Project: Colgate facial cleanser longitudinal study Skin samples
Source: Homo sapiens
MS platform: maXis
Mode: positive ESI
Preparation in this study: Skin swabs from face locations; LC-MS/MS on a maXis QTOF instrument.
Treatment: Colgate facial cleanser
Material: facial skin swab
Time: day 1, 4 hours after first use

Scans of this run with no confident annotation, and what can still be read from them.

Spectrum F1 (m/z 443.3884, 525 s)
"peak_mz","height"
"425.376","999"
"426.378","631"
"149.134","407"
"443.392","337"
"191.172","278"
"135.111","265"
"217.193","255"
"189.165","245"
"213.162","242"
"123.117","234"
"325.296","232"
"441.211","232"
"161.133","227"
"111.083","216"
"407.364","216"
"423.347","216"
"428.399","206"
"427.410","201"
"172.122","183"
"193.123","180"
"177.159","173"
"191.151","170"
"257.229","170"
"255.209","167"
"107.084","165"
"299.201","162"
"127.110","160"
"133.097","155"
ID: Ion formula C30H51O2+; adduct and structure open. Much of the strong signal is not assigned to this ion.

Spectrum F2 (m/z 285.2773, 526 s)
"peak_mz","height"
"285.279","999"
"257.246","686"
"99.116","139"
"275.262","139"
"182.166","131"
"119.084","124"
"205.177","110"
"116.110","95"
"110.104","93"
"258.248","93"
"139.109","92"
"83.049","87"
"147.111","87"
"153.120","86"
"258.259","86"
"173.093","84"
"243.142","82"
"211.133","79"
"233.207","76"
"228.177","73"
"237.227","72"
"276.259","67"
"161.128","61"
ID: Tentatively ethyl hexadecanoate, CCCCCCCCCCCCCCCC(=O)OCC or a related isomer (C18H36O2, [M+H]+).

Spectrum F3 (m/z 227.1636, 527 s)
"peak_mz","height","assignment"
"209.154","999","C13H21O2+"
"227.163","552","precursor"
"186.055","269",""
"127.113","203",""
"109.098","189",""
"95.049","180","C6H7O+"
"181.122","169","C11H17O2+"
"191.103","166",""
"119.087","117",""
"121.092","97",""
"210.152","47",""
ID: Tentative composition C13H23O3+.
Structure candidates for C13H22O3 [M+H]+, most likely first: CC12CCC(O)C(C)(C)C13CCC(C2)OO3 (14%); 7-(5,5-dimethyl-4-oxooxolan-2-yl)heptanal, CC1(C)OC(CCCCCCC=O)CC1=O (6%); 10-methyl-5,7,9-trioxadispiro[5.1.58.26]pentadecane, CC1CCCC2(CCC3(CCCCO3)O2)O1 (6%); 5-heptyl-5-hydroxy-3,4-dimethylfuran-2-one, CCCCCCCC1(O)OC(=O)C(C)=C1C (4%); not listed (70%)

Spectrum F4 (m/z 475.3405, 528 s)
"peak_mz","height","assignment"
"295.264","999","C19H35O2+"
"149.060","972","C9H9O2+"
"163.076","913","C10H11O2+"
"309.279","521","C20H37O2+"
"296.269","378",""
"199.136","237",""
"135.115","193",""
"164.078","191",""
"310.278","191",""
"326.290","171",""
"473.268","168",""
"251.186","157","C12H27O5+"
"269.180","157",""
"151.156","150",""
"237.159","148",""
"125.099","146",""
"473.329","141",""
"105.033","139","C7H5O+"
"137.094","137",""
"171.066","132","C8H11O4+"
"271.006","127",""
"193.116","125",""
"267.158","123","C15H23O4+"
"391.355","123","C26H47O2+"
"435.339","121",""
"144.067","118",""
"427.361","112",""
"133.097","107",""
ID: Tentative composition C29H47O5+.

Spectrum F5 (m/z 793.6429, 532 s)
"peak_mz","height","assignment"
"145.121","999","C8H17O2+"
"175.132","562","C9H19O3+"
"117.090","456","C6H13O2+"
"233.173","291","C12H25O4+"
"289.238","184","C16H33O4+"
"291.218","173","C15H31O5+"
"176.134","147",""
"217.179","127","C12H25O3+"
"115.076","107","C6H11O2+"
"361.292","87","C20H41O5+"
"349.257","84","C18H37O6+"
"146.128","82",""
"290.246","58",""
"505.408","58","C28H57O7+"
"433.351","51","C24H49O6+"
"406.284","51",""
"173.118","50","C9H17O3+"
"481.345","50",""
"217.156","49",""
"97.065","48","C6H9O+"
"195.143","47",""
"582.422","46",""
"263.244","45",""
"232.199","44",""
"407.294","44","C28H39O2+"
"523.381","44","C27H55O9+"
"292.242","43",""
"165.082","42",""
ID: Tentative composition C44H89O11+.

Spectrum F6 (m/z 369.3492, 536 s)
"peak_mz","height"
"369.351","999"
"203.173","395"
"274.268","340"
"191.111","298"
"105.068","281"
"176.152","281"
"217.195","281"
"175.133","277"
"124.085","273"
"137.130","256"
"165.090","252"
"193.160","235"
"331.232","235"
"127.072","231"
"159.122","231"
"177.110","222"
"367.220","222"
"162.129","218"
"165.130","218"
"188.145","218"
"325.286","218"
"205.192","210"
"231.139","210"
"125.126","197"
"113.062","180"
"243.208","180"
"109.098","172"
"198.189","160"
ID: Tentative composition C27H45+. This scan alone may not settle the call. Much of the strong signal is not assigned to this ion.

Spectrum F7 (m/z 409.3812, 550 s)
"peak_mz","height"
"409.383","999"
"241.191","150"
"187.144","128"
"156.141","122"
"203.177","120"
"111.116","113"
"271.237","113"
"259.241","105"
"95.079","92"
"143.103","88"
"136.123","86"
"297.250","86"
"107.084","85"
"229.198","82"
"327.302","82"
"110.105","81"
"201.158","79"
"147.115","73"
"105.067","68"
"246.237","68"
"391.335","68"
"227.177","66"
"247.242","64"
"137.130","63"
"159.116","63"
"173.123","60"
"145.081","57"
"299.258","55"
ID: Ion formula C30H49+; adduct and structure open. This scan alone may not settle the call.

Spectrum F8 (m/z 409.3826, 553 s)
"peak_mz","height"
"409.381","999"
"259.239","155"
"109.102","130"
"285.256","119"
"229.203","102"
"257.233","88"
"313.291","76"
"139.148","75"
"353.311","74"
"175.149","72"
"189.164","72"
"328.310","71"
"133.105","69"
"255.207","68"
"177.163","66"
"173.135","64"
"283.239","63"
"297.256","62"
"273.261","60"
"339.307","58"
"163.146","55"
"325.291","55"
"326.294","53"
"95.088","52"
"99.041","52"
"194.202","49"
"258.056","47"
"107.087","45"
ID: Tentative composition C30H49+.

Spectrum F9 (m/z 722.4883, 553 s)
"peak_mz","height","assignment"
"663.452","999","C42H64O4P+"
"495.267","742","C30H40O4P+"
"439.200","669","C26H32O4P+"
"551.333","396",""
"664.451","365","C41H63NO4P+"
"607.394","359",""
"496.271","320",""
"327.077","259",""
"383.139","248","C22H24O4P+"
"440.206","174",""
"552.334","151",""
"665.460","138",""
"384.141","119",""
"175.129","88",""
"328.083","86",""
"307.113","74","C23H15O+"
"497.265","61",""
"608.396","59",""
"281.242","58",""
"157.118","53",""
"609.413","48",""
"363.171","45","C20H28O4P+"
"233.174","43",""
"553.330","42",""
"108.083","38",""
"666.477","38",""
"241.251","37",""
"719.558","34",""
ID: Tentative composition C44H69NO5P+.

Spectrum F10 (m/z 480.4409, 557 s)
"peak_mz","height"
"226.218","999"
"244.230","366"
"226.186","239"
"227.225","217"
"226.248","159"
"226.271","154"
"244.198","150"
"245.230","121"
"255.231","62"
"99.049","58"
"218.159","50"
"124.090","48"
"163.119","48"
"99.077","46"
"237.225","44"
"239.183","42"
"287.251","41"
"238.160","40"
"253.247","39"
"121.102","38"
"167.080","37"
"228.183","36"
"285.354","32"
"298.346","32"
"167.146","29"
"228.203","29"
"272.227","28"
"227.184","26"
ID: Tentative composition C30H58NO3+.

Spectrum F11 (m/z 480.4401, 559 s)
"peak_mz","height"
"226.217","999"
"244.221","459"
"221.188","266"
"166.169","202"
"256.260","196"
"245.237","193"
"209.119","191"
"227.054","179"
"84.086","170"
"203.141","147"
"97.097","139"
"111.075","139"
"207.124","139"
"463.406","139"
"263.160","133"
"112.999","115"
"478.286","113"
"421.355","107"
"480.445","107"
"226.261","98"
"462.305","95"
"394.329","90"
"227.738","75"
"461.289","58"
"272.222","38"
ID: Tentative composition C30H58NO3+.

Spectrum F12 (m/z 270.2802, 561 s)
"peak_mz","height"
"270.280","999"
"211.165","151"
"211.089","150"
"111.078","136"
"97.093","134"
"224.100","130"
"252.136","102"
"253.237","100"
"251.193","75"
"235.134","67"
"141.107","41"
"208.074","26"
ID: Tentative composition C17H36NO+. This scan alone may not settle the call.

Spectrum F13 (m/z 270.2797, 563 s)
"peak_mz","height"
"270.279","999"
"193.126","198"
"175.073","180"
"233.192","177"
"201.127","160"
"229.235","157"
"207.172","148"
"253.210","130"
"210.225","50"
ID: Tentative composition C17H36NO+. This scan alone may not settle the call. Much of the strong signal is not assigned to this ion.

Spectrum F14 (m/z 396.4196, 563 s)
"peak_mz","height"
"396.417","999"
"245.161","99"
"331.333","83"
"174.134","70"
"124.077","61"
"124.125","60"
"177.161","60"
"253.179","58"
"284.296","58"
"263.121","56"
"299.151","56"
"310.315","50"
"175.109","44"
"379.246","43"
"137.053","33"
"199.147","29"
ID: Tentative composition C26H54NO+. This scan alone may not settle the call.

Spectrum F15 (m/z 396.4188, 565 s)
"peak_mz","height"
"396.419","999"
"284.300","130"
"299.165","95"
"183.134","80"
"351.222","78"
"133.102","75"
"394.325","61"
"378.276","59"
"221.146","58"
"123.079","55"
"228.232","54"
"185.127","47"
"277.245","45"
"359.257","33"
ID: Tentative composition C26H54NO+. This scan alone may not settle the call.

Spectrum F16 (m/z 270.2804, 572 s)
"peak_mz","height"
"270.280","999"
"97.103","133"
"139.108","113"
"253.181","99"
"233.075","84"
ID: Tentative composition C17H36NO+. This scan alone may not settle the call.

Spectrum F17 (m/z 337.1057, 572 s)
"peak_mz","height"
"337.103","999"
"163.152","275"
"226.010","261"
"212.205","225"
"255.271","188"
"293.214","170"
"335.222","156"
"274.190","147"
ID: Tentative composition C18H18NaO5+. This scan alone may not settle the call. Much of the strong signal is not assigned to this ion.

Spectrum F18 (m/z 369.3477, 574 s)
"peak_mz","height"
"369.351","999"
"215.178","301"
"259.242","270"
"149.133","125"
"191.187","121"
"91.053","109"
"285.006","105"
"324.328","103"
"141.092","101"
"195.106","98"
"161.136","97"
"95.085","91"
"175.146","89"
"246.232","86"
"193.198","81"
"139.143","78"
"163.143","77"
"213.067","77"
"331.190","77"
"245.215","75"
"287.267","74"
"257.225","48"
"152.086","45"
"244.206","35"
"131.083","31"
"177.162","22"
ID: Ion formula C27H45+; adduct and structure open. This scan alone may not settle the call.

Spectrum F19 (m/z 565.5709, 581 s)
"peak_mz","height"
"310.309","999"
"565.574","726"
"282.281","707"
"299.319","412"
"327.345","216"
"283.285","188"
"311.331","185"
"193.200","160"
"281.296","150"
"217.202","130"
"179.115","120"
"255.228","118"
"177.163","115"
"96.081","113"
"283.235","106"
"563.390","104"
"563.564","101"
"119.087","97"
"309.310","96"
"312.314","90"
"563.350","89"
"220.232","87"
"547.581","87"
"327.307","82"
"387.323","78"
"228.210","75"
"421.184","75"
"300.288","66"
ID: Low-mass fragments fit 119.087 C9H11+, 96.081 C6H10N+. Formula: undetermined. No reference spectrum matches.
